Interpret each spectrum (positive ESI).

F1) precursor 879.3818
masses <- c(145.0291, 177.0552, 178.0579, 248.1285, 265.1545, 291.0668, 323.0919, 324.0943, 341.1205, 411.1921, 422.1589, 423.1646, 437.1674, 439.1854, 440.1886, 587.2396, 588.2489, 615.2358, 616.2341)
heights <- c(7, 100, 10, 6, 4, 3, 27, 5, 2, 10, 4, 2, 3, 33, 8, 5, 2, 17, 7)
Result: C48H55N4O12+; most likely C48H54N4O12 as [M+H]+. No structure assigned. tR 4.1 min.
Peak formulas, by exact mass: 411.1921 = C23H27N2O5+; 248.1285 = C14H18NO3+; 177.0552 = C10H9O3+; 145.0291 = C9H5O2+

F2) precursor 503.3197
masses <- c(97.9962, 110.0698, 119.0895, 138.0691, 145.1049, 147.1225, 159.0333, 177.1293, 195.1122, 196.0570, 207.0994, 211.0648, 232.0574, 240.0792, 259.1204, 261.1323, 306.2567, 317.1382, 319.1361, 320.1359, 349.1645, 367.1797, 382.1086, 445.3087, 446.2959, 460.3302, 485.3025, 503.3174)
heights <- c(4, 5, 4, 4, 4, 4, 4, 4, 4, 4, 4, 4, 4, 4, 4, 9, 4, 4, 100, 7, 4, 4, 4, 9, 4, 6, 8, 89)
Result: Best ion formula, uncertain: C24H48NaO9+. This scan alone may not settle the call. tR 5.1 min.
Peak formulas, by exact mass: 503.3174 = precursor; 319.1361 = C12H24NaO8+; 261.1323 = C10H22NaO6+

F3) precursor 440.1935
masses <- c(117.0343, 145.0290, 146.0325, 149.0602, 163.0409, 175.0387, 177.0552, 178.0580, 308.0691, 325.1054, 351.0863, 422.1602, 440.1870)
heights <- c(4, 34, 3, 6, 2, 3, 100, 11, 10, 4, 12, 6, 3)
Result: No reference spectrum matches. No formula scored well. tR 4.4 min.

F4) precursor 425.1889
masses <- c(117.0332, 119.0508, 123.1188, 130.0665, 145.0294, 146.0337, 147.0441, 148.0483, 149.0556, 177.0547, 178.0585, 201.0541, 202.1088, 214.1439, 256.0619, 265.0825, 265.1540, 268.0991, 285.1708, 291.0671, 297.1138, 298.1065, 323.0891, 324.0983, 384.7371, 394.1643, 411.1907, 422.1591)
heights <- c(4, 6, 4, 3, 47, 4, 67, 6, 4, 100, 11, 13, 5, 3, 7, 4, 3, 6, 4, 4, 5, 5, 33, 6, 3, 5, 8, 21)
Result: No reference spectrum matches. No formula scored well. tR 4.1 min.

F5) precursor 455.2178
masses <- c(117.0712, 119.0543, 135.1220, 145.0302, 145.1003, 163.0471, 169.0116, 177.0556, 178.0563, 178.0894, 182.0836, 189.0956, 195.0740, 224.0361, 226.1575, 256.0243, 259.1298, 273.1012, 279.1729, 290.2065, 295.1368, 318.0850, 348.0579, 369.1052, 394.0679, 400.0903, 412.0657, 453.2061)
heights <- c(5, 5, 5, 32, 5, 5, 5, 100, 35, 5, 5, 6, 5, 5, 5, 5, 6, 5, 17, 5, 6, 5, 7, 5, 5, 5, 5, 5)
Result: C25H31N2O6+; most likely C25H30N2O6 as [M+H]+. No structure assigned. tR 4.0 min.
Peak formulas, by exact mass: 279.1729 = C15H23N2O3+; 259.1298 = C11H19N2O5+; 177.0556 = C10H9O3+; 117.0712 = C9H9+
Chance of each structure for C25H30N2O6 [M+H]+: COc1cc(C=CC(=O)CC(=O)C=Cc2ccc(OCCN)c(OC)c2)ccc1OCCN 10%; something else 90%

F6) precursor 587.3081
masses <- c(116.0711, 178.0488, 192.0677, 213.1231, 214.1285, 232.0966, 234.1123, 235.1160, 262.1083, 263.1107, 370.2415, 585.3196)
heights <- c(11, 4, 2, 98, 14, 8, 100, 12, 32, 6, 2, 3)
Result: C30H43N4O8+; most likely C30H42N4O8 as [M+H]+. No structure assigned. Another ion of the same compound would help confirm this. tR 4.0 min.
Peak formulas, by exact mass: 262.1083 = C14H16NO4+; 234.1123 = C13H16NO3+; 213.1231 = C10H17N2O3+; 116.0711 = C5H10NO2+

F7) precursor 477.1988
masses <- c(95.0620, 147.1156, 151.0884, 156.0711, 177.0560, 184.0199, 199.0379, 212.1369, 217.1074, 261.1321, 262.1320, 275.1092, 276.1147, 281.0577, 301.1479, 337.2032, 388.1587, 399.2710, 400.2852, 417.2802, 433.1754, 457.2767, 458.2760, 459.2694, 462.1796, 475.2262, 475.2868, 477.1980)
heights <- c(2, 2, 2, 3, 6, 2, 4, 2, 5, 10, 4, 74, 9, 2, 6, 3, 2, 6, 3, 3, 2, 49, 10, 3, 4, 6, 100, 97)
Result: Ion formula C25H30N2NaO6+; adduct and structure open. Another ion of the same compound would help confirm this. tR 3.9 min.

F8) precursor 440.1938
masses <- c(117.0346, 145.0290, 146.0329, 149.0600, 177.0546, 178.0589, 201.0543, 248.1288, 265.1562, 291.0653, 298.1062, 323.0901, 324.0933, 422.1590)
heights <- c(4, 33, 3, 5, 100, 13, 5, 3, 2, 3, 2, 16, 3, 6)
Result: Reads as metal adduct ion. tR 4.1 min.

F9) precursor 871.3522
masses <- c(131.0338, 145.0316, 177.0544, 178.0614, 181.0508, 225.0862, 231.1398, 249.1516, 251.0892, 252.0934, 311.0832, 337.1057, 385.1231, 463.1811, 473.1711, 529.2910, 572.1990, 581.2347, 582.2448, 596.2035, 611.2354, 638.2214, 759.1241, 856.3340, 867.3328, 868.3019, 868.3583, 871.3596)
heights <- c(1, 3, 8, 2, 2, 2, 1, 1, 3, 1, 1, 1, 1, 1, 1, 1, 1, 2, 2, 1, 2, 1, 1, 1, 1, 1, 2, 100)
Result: Best ion formula, uncertain: C47H52N4NaO11+. Another ion of the same compound would help confirm this. tR 4.3 min.
Peak formulas, by exact mass: 871.3596 = precursor; 856.3340 = C46H49N4NaO11+•; 249.1516 = C18H19N+•; 231.1398 = C15H19O2+; 225.0862 = C8H14N2NaO4+; 178.0614 = C8H8N3O2+; 177.0544 = C10H9O3+

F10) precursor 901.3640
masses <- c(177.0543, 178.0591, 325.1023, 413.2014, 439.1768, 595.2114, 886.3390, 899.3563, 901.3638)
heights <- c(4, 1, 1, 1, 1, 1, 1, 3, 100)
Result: Best ion formula, uncertain: C48H54N4NaO12+. Another ion of the same compound would help confirm this. tR 4.1 min.
Peak formulas, by exact mass: 901.3638 = precursor; 886.3390 = C47H51N4NaO12+•; 177.0543 = C10H9O3+

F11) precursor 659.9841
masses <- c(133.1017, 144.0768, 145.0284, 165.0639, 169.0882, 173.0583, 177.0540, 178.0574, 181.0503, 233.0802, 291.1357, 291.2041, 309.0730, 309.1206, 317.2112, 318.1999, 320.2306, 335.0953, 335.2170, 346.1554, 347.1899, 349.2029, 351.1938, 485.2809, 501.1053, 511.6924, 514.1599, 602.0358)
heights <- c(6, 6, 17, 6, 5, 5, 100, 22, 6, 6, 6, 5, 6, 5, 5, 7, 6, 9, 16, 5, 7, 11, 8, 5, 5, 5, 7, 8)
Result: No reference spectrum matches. No formula scored well. Low-mass fragments fit 144.0768 C5H10N3O2+, 133.1017 C10H13+. tR 4.8 min.

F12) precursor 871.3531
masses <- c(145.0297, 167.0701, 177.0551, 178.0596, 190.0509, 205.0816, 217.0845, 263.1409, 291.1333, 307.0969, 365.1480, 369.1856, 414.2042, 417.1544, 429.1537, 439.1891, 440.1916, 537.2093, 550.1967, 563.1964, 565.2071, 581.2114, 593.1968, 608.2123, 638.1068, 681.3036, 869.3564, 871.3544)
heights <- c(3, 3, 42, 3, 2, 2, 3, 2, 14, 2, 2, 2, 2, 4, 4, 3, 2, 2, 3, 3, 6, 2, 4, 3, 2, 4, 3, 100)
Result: C47H52N4NaO11+; most likely C47H52N4O11 as [M+Na]+. No structure assigned. Another ion of the same compound would help confirm this. tR 4.4 min.
Peak formulas, by exact mass: 871.3544 = precursor; 217.0845 = C11H14NaO3+; 190.0509 = C10H8NO3+; 177.0551 = C10H9O3+; 167.0701 = C9H11O3+; 145.0297 = C9H5O2+

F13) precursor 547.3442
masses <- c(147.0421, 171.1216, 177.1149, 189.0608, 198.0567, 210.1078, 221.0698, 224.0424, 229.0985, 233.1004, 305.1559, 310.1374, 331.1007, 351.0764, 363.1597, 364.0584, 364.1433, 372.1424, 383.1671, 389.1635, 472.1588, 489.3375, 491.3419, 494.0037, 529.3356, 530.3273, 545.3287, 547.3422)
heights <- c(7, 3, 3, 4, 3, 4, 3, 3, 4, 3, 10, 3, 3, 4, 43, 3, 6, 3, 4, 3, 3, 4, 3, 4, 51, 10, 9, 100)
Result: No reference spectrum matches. No formula scored well. Neutral losses: H2O to 529.3356. tR 5.0 min.

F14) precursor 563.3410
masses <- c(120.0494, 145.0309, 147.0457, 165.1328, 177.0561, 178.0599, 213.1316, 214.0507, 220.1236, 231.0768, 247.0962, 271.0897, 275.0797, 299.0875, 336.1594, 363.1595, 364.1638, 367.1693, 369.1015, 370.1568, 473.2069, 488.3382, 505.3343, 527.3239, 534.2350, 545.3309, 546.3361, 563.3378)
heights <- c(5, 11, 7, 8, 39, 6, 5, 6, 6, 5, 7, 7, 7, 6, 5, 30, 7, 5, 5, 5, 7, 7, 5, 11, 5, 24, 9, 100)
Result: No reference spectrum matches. No formula scored well. Neutral losses: H2O to 545.3309, 2 H2O to 527.3239. tR 4.1 min.

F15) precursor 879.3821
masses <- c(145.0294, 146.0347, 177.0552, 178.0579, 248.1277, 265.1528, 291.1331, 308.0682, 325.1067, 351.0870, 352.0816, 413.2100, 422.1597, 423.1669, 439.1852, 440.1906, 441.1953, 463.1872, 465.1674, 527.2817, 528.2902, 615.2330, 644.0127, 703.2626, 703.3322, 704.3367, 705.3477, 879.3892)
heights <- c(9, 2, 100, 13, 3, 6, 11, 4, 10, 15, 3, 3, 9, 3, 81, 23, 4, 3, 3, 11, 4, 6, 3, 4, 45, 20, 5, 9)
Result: Best ion formula, uncertain: C48H55N4O12+. tR 4.4 min.
Peak formulas, by exact mass: 879.3892 = precursor; 177.0552 = C10H9O3+; 145.0294 = C9H5O2+

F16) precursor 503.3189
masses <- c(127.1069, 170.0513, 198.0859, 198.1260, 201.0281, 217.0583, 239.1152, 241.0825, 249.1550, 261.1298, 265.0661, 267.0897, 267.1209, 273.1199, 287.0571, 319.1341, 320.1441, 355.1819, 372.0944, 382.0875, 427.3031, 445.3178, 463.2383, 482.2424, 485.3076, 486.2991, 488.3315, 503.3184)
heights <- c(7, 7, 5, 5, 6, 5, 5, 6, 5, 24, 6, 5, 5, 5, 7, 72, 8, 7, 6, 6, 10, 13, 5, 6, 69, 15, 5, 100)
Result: Best ion formula, uncertain: C24H48NaO9+. This scan alone may not settle the call. tR 5.0 min.

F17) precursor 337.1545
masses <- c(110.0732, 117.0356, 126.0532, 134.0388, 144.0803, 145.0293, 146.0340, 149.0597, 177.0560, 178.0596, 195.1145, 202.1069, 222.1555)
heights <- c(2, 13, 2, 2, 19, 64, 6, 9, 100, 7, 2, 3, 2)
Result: [M+H]+ of C20H20N2O3, probably COc1cc(C=CC(=O)NCCc2c[nH]c3ccccc23)ccc1O. tR 4.3 min.
Peak formulas, by exact mass: 177.0560 = C10H9O3+ feruloyl acylium; 149.0597 = C9H9O2+; 145.0293 = C9H5O2+; 144.0803 = C10H10N+
Chance of each structure for C20H20N2O3 [M+H]+: COc1cc(C=CC(=O)NCCc2c[nH]c3ccccc23)ccc1O 74%; something else 26%

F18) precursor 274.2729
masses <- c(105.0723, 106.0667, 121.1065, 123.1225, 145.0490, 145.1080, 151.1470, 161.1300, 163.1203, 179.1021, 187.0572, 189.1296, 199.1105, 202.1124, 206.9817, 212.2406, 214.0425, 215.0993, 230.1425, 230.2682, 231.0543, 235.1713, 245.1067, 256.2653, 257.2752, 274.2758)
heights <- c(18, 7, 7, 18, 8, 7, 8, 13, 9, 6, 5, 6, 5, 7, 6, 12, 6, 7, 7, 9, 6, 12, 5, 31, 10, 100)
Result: Best ion formula, uncertain: C16H36NO2+. tR 5.0 min.

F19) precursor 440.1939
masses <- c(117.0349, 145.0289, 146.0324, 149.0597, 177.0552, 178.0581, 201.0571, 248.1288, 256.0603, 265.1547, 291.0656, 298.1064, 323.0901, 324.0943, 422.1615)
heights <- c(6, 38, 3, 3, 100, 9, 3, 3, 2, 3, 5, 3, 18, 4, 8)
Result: Reads as metal adduct ion. tR 4.1 min.

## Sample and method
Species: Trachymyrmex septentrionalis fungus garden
Mass spectrometer: maXis
Sample: material: fungus garden; method: C18 reversed phase, ESI positive, maXis Q-TOF; extract: dichloromethane:methanol 2:1
Dataset: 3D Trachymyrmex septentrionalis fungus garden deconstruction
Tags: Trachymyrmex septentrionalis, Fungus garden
